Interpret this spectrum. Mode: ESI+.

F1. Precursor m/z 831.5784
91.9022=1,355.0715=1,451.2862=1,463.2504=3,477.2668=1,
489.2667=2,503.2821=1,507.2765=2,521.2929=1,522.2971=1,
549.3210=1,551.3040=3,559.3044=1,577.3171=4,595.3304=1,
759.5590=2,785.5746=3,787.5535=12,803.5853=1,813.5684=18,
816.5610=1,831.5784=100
Precursor loses H2O to 813.5684, CH2O2 to 785.5746. It comes off at 818 s.

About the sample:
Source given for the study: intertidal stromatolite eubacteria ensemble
Mass spectrometer: Q Exactive
Preparation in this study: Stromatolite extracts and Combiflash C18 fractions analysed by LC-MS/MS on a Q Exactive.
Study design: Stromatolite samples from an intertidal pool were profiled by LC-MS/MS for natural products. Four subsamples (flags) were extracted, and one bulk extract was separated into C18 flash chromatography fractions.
Material: stromatolite
Setting: intertidal pool
Flag: 10
Title: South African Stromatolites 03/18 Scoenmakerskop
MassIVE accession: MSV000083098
